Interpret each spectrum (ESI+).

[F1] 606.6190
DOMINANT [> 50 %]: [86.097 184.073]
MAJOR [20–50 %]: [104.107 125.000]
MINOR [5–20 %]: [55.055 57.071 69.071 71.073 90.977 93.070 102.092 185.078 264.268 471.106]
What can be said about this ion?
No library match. No confident formula. By mass alone: 104.107 C5H14NO+, 86.097 C5H12N+, 69.071 C5H9+, 57.071 C4H9+, 55.055 C4H7+. Possible markers: 104.107 (choline). tR 12.1 min.

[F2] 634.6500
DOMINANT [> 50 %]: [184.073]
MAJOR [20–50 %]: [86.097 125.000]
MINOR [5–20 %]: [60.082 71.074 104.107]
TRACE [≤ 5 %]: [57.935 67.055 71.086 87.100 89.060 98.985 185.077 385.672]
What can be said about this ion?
Reads as inorganic or metal-containing ion. A better scan would help confirm this. Estimated probability 0.78. tR 12.1 min.

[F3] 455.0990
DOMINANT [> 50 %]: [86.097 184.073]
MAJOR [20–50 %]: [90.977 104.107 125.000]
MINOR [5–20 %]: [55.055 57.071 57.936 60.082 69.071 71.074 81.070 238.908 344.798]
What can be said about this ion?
Reads as inorganic or metal-containing ion. A better scan would help confirm this. Estimated probability 0.78. tR 12.1 min.

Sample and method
Organism: Papio
Mass spectrometer: Q Exactive
Study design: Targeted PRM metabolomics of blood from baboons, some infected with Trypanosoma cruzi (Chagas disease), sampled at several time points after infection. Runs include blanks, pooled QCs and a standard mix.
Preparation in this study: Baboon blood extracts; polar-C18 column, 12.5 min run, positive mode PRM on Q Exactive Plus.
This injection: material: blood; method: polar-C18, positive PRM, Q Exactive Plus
Data set: Massive UTEP BB Pos PRM 04192019
